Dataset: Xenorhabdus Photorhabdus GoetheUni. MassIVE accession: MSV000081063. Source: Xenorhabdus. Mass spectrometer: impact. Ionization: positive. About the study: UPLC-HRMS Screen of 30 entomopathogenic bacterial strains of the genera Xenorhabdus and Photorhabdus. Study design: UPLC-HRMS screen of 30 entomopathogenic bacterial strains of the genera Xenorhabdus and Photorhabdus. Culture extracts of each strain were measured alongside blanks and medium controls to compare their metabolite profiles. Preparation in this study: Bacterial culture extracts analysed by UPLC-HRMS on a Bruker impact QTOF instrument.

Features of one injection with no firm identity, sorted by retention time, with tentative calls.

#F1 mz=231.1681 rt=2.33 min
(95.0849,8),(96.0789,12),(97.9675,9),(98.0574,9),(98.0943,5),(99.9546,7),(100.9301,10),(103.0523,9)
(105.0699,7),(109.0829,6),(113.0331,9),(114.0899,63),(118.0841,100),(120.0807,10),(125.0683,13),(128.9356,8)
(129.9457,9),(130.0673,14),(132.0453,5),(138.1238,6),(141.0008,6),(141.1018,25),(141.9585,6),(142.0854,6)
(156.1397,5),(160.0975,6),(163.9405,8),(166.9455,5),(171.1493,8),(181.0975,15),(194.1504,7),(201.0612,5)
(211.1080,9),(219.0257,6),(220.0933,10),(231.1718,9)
Ion formula probably C11H23N2O3+. Likely class: Carboxylic acids and derivatives.
Annotated peaks: 95.0849: C7H11+ (loss of C4H12N2O3); 96.0789: C6H10N+ (loss of C5H13NO3); 98.0574: C5H8NO+ (loss of C6H15NO2); 98.0943: C6H12N+ (loss of C5H11NO3); 103.0523: C8H7+ (loss of C3H16N2O3); 105.0699: C8H9+ (loss of C3H14N2O3); 113.0331: C4H5N2O2+ (loss of C7H18O); 114.0899: C6H12NO+ (loss of C5H11NO2); 118.0841: C5H12NO2+ (loss of C6H11NO); 120.0807: C8H10N+ (loss of C3H13NO3); 125.0683: C6H9N2O+ (loss of C5H14O2); 141.1018: C7H13N2O+ (loss of C4H10O2); 142.0854: C7H12NO2+ (loss of C4H11NO); 171.1493: C9H19N2O+ (loss of C2H4O2)
Structure candidates for C11H22N2O3 [M+H]+, most likely first: 0.43 2-(6-aminohexanoylamino)-3-methylbutanoic acid, CC(C)C(NC(=O)CCCCCN)C(=O)O; 0.57 something else

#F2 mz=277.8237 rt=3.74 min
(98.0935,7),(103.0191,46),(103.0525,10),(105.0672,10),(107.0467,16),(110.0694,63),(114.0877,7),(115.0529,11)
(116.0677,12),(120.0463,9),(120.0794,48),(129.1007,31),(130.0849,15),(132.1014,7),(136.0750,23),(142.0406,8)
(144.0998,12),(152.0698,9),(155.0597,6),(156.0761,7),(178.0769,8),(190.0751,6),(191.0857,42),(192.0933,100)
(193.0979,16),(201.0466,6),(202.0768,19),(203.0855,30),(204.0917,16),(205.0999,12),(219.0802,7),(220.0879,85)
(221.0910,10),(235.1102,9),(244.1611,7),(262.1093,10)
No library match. No confident formula.

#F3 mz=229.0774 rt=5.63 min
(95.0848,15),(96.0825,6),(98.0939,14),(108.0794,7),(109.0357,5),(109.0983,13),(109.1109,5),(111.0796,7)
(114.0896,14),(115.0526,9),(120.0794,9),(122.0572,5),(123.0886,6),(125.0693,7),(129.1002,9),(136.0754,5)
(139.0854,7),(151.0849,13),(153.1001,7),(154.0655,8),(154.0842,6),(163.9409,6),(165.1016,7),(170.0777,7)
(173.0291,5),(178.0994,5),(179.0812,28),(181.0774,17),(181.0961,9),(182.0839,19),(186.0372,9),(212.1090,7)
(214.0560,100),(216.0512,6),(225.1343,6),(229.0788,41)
Ion formula probably C13H13N2S+. The call may need more than this one scan.
Annotated peaks: 108.0794: C7H10N+ (loss of C6H3NS); 115.0526: C9H7+ (loss of C4H6N2S); 120.0794: C8H10N+ (loss of C5H3NS); 186.0372: C11H8NS+ (loss of C2H5N); 229.0788: C13H13N2S+ precursor
Structure candidates for C13H12N2S [M+H]+, most likely first: 0.19 1-methyl-4-methylthio-beta-carboline, CSc1cnc(C)c2[nH]c3ccccc3c12; 0.81 something else

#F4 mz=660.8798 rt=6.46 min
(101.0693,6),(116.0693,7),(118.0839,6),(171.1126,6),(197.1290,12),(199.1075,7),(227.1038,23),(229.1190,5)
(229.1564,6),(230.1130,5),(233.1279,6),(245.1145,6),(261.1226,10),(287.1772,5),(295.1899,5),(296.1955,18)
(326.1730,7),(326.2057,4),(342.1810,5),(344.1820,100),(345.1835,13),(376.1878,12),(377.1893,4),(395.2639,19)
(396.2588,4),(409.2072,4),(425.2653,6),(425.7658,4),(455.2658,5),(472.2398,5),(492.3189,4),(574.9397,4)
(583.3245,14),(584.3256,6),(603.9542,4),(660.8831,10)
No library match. No confident formula. Fragments with one fitting formula: 118.0839 C5H12NO2+, 116.0693 C5H10NO2+, 101.0693 C4H9N2O+.

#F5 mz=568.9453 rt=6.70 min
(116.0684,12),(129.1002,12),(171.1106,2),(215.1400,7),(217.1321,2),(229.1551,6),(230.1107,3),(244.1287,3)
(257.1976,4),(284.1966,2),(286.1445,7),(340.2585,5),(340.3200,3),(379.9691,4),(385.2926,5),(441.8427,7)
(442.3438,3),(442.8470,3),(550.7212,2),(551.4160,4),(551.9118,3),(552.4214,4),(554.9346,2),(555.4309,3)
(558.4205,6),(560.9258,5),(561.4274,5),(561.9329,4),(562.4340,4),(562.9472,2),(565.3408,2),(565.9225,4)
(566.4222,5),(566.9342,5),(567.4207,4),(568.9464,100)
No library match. No confident formula. Losses from the precursor: NH3 to 551.9118. Fragments with one fitting formula: 116.0684 C5H10NO2+.

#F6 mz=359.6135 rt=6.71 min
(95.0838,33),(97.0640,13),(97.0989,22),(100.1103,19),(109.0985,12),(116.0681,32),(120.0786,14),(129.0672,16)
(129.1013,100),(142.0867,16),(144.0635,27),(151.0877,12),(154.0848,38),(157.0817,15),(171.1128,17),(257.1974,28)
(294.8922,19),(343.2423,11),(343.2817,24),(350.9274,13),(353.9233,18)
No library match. No confident formula. Fragments with one fitting formula: 142.0867 C7H12NO2+, 116.0681 C5H10NO2+, 100.1103 C6H14N+, 97.0989 C7H13+.

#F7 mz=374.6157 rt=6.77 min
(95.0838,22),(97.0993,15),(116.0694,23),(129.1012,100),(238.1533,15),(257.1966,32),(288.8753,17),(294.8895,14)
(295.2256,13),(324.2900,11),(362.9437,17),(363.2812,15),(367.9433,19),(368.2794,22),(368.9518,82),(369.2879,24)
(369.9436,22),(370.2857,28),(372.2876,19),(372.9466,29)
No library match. No confident formula. Fragments with one fitting formula: 116.0694 C5H10NO2+, 97.0993 C7H13+.

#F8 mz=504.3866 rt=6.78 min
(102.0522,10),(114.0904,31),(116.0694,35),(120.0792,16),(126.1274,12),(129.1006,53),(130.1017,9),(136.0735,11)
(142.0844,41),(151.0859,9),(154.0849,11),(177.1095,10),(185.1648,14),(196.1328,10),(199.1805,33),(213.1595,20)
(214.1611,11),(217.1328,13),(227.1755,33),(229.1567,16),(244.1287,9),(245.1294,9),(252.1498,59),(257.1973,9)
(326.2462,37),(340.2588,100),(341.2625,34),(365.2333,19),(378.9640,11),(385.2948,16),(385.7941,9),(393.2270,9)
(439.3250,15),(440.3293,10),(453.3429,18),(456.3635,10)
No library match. No confident formula. Fragments with one fitting formula: 126.1274 C8H16N+, 116.0694 C5H10NO2+, 102.0522 C4H8NO2+.

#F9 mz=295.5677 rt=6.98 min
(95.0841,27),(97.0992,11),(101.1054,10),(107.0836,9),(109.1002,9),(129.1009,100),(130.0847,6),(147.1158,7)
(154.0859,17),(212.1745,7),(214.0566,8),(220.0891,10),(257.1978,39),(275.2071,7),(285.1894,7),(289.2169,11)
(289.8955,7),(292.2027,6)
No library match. No confident formula.

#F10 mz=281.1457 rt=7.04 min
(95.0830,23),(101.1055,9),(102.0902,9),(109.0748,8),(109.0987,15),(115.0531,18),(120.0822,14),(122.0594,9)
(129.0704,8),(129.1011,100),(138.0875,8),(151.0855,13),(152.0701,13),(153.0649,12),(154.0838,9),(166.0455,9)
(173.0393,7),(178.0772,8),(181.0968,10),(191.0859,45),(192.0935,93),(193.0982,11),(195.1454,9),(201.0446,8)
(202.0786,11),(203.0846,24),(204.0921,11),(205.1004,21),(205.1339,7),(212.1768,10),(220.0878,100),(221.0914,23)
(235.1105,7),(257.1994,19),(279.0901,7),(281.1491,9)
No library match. No confident formula. Fragments with one fitting formula: 101.1055 C5H13N2+.

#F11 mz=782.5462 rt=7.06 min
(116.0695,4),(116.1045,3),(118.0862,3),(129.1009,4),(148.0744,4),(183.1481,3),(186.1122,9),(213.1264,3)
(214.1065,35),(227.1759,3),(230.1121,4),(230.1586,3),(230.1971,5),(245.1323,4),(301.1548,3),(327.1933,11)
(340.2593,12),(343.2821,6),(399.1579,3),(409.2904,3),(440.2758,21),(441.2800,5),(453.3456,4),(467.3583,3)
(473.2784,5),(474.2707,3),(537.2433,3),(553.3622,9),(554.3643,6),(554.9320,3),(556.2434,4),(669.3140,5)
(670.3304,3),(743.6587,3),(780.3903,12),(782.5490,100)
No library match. No confident formula. Fragments with one fitting formula: 118.0862 C5H12NO2+, 116.0695 C5H10NO2+.

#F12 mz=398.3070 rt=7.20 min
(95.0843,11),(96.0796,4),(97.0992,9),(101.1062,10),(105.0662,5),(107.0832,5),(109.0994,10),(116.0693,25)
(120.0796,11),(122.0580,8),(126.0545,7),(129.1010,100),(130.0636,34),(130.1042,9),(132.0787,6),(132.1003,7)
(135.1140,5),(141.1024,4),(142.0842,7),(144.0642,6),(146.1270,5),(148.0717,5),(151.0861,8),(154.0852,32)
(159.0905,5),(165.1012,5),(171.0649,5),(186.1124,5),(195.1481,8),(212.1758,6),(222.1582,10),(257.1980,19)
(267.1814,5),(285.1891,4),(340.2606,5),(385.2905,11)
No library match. No confident formula. Fragments with one fitting formula: 146.1270 C6H16N3O+, 116.0693 C5H10NO2+, 101.1062 C5H13N2+, 97.0992 C7H13+.

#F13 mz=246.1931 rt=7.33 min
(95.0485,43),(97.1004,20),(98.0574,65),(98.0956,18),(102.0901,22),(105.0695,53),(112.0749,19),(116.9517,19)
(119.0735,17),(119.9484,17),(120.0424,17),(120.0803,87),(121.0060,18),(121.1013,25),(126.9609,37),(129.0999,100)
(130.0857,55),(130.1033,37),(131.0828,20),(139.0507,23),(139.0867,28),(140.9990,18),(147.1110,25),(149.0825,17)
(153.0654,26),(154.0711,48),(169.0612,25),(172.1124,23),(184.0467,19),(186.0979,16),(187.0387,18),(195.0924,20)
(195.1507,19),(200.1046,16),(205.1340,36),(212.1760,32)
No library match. No confident formula. Fragments with one fitting formula: 121.1013 C9H13+, 98.0956 C6H12N+, 97.1004 C7H13+.

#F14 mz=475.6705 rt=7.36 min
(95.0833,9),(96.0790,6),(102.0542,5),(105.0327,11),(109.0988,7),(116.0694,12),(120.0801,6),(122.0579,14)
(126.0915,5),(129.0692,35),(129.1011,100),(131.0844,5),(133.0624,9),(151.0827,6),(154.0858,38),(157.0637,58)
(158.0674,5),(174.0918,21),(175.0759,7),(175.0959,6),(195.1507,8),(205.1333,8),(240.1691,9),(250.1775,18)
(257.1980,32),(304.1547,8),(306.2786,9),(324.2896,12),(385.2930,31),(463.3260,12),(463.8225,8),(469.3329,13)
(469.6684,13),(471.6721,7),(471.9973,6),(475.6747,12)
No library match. No confident formula. Fragments with one fitting formula: 129.0692 C10H9+, 120.0801 C8H10N+, 116.0694 C5H10NO2+, 102.0542 C4H8NO2+.

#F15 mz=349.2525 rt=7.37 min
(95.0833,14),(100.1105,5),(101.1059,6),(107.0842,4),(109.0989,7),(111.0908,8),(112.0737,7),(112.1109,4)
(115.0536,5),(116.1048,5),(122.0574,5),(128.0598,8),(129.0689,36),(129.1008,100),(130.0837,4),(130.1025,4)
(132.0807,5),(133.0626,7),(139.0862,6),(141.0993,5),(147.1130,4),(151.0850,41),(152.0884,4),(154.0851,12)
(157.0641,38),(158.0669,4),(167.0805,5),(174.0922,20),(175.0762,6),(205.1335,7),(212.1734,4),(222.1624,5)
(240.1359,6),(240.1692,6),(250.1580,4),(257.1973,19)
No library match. No confident formula. Fragments with one fitting formula: 101.1059 C5H13N2+, 100.1105 C6H14N+.

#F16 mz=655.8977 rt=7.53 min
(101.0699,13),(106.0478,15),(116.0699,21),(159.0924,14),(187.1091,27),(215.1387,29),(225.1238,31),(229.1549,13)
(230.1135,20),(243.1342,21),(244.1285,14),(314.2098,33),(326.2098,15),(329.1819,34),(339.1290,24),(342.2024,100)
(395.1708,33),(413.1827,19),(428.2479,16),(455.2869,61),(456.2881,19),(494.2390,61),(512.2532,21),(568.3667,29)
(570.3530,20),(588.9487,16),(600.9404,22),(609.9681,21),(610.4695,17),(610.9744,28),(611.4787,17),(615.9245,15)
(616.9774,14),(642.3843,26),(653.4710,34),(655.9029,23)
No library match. No confident formula. Fragments with one fitting formula: 116.0699 C5H10NO2+, 106.0478 C3H8NO3+, 101.0699 C4H9N2O+.
